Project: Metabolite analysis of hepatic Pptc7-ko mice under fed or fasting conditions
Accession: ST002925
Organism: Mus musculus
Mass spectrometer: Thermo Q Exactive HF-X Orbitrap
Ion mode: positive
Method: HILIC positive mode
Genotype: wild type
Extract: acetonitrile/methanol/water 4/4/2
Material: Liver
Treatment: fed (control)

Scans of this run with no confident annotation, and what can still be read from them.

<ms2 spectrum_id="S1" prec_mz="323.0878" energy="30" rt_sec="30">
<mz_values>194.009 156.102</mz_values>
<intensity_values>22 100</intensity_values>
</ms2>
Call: Formula candidates: C15H19N2O2S2+ (score 0.58, explains 94%). If right, neutral C15H18N2O2S2, [M+H]+. If C15H19N2O2S2+: peaks explained: 194.009 C9H8NS2+, 156.102 C8H14NO2+.

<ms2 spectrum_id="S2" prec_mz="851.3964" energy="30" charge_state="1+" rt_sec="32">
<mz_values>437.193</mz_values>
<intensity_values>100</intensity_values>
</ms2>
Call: Best ion formula, uncertain: C48H60NaO12+. Another ion of the same compound would help confirm this.
Annotated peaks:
437.193 C24H30NaO6+

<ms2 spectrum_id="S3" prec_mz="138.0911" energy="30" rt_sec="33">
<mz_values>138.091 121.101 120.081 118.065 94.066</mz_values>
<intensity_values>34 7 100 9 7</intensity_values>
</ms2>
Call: Likely 2-Anilinoethanol, OCCNc1ccccc1 (C8H11NO, [M+H]+). Likely class: Organonitrogen compounds.
Annotated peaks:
94.066 C6H8N+ (C2H4O lost)
120.081 C8H10N+ (H2O lost)
138.091 C8H12NO+ precursor
Structure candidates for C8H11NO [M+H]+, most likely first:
2-Anilinoethanol, OCCNc1ccccc1, p=78%
none of these, p=22%

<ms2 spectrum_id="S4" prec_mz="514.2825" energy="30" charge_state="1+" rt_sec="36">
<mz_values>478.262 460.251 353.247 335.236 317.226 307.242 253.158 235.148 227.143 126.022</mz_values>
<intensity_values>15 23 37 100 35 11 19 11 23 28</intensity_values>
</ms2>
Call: [M+H]+ of C26H43NO7S; best candidate, uncertain: 7-oxo-taurodeoxycholate, CC(CCC(=O)NCCS(=O)(=O)O)C1CCC2C3C(=O)CC4CC(O)CCC4(C)C3CC(O)C12C.
Annotated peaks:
126.022 C2H8NO3S+
227.143 C16H19O+
235.148 C18H19+
253.158 C18H21O+
307.242 C23H31+
317.226 C24H29+
335.236 C24H31O+
353.247 C24H33O2+
460.251 C26H38NO4S+ (3 H2O lost)
478.262 C26H40NO5S+ (2 H2O lost)
Structure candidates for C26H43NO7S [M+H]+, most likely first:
7-oxo-taurodeoxycholate, CC(CCC(=O)NCCS(=O)(=O)O)C1CCC2C3C(=O)CC4CC(O)CCC4(C)C3CC(O)C12C, p=53%
none of these, p=47%

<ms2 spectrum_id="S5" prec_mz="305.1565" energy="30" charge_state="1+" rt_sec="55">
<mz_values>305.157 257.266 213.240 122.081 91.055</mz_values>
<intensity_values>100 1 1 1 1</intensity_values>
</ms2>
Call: Composition C12H26NaO7+; not identified further. Another ion of the same compound would help confirm this.

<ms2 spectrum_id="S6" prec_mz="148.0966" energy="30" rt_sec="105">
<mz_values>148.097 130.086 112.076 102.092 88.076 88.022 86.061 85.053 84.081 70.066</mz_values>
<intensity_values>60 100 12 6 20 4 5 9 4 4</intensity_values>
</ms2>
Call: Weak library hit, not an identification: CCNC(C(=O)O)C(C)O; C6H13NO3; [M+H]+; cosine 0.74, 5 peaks. Formula candidates: C6H14NO3+ (score 0.96, explains 51%). If right, neutral C6H13NO3, [M+H]+. If C6H14NO3+: assigned ions: 130.086 C6H12NO2+, 112.076 C6H10NO+, 102.092 C5H12NO+, 88.076 C4H10NO+, 86.061 C4H8NO+, 84.081 C5H10N+. Mass differences fit H2O to 130.086, 2 H2O to 112.076, C2H4O2 to 88.076.

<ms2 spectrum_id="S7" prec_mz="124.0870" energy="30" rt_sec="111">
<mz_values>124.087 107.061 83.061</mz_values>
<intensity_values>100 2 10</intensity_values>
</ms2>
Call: Composition C6H10N3+; not identified further. This scan alone may not settle the call.
Annotated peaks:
83.061 C4H7N2+ (C2H3N lost)
107.061 C6H7N2+ (NH3 lost)
124.087 C6H10N3+ precursor

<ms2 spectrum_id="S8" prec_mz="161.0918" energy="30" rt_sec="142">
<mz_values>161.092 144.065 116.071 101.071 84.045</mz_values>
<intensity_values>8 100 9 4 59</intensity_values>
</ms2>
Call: [M+H]+ of C6H12N2O3; best candidate, uncertain: Methyl 2,5-diamino-5-oxopentanoate, COC(=O)C(N)CCC(N)=O.
Annotated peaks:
84.045 C4H6NO+ (C2H7NO2 lost)
101.071 C4H9N2O+ (C2H4O2 lost)
116.071 C5H10NO2+ (CH3NO lost)
144.065 C6H10NO3+ (NH3 lost)
161.092 C6H13N2O3+ precursor
Structure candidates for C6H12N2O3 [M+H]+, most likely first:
Methyl 2,5-diamino-5-oxopentanoate, COC(=O)C(N)CCC(N)=O, p=64%
none of these, p=36%
